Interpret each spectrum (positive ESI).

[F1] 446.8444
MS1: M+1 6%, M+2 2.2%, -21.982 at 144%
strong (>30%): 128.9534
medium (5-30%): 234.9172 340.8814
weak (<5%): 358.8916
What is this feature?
Likely inorganic or metal-containing ion. Retention 18.0 min. CE 35.

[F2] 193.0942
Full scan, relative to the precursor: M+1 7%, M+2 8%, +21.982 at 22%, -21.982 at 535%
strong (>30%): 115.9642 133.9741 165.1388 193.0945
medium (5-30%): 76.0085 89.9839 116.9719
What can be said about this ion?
Composition C8H14N2NaO2+; not identified further. Another ion of the same compound would help confirm this. Much of the strong signal is not assigned to this ion. Retention 25.4 min. CE 35.

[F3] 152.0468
strong (>30%): 152.0470 [C6H11KNO+ precursor]
medium (5-30%): 58.0657 [C3H8N+ loss of C3H3KO] 59.0736
weak (<5%): 59.9767 68.9645 95.8906 110.0597 125.0861
What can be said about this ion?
Tentative composition C6H11KNO+. Another ion of the same compound would help confirm this. Retention 11.1 min. CE 35.

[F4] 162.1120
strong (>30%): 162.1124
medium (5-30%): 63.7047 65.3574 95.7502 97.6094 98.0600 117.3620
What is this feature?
Composition C7H16NO3+; not identified further. A better scan would help confirm this. The spectrum may be mixed. Retention 10.1 min. CE 35.

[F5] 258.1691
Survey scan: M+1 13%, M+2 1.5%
strong (>30%): 58.0658 [C3H8N+] 112.0507 123.1168 [C9H15+] 258.1695 [C13H24NO4+ precursor]
medium (5-30%): 81.0703 [C6H9+] 84.0812 [C5H10N+] 140.1431 [C9H18N+]
weak (<5%): 95.0858 119.0337
Which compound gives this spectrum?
Tentative composition C13H24NO4+. Retention 3.7 min. CE 35.
Chance of each structure for C13H23NO4 [M+H]+: 4-oxo-4-(2,2,6,6-tetramethylpiperidin-4-yl)oxybutanoic acid, CC1(C)CC(OC(=O)CCC(=O)O)CC(C)(C)N1: 0.43; something else: 0.57

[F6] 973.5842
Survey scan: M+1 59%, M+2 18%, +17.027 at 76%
strong (>30%): 319.1086 375.1710
medium (5-30%): 263.0460 [C13H12O4P+]
weak (<5%): 431.2336
Annotation?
Tentative composition C58H87O8P2+. Retention 1.4 min. CE 35.
Chance of each structure for C29H43O4P [2M+H]+: CC(C)(C)c1cc2c(c(C(C)(C)C)c1)OP(=O)(O)Oc1c(cc(C(C)(C)C)cc1C(C)(C)C)C2: 0.30; something else: 0.70

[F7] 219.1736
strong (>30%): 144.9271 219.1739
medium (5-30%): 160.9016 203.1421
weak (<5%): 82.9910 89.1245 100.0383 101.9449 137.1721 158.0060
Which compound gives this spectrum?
Tentative composition C15H23O+. The spectrum may be mixed. Retention 20.1 min. CE 35.

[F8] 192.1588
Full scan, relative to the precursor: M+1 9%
strong (>30%): 174.1484 [C9H20NO2+ loss of H2O] 192.1590 [C9H22NO3+ precursor]
medium (5-30%): 92.9854 98.0969 [C6H12N+ loss of C3H10O3] 103.1096 116.1072 [C6H14NO+ loss of C3H8O2] 129.0540 156.1379 [C9H18NO+ loss of 2 H2O]
weak (<5%): 76.0258 100.0566
What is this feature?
[M+H]+ of C9H21NO3, probably Triisopropanolamine, CC(O)CN(CC(C)O)CC(C)O. Class: Organonitrogen compounds. Retention 7.6 min. CE 35.
Chance of each structure for C9H21NO3 [M+H]+: Triisopropanolamine, CC(O)CN(CC(C)O)CC(C)O: 0.85; something else: 0.15

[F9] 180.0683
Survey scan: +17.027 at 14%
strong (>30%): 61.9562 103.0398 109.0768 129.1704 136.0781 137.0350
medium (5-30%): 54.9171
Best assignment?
Mass differences fit CO2 to 136.0781. Small ions: 103.0398 C4H7O3+. Retention 4.5 min. CE 35.

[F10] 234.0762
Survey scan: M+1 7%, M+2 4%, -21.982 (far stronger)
strong (>30%): 144.9927 [C3H6NaO3S+ loss of C4H11NO] 234.0753 [C7H17NNaO4S+ precursor]
medium (5-30%): 112.0733 [C4H11NNaO+] 155.0701 173.0815 217.1071
weak (<5%): 84.0812 163.0028 [C3H8NaO4S+ loss of C4H9N] 192.1781
What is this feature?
Tentatively C[N+](C)(CCO)CCCS(=O)(=O)[O-] (C7H17NO4S, [M+Na]+). Class: Organic sulfonic acids and derivatives. Retention 11.8 min. CE 35.
Chance of each structure for C7H17NO4S [M+Na]+: C[N+](C)(CCO)CCCS(=O)(=O)[O-]: 0.59; something else: 0.41

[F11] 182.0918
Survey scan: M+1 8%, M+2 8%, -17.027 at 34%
strong (>30%): 104.1071 110.0714 [C5H8N3+ loss of C3H4O2] 156.0764 [C6H10N3O2+ loss of C2H2]
medium (5-30%): 57.0342 [C3H5O+] 75.0446 [C3H7O2+] 86.0970 [C5H12N+ loss of C3N2O2] 93.0550 119.0703 131.0703 167.0904
Identity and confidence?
Tentative composition C8H12N3O2+. Retention 5.0 min. CE 35.

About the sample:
Organism or sample type: Mus musculus
MS platform: Thermo Q Exactive Orbitrap
Run details: material: fetal heart; genotype: Akita diabetic dam; health: diabetic pregnancy (hyperglycemic); time: embryonic day 10; treatment: 13C-glucose infusion of dam for 3 hours
Data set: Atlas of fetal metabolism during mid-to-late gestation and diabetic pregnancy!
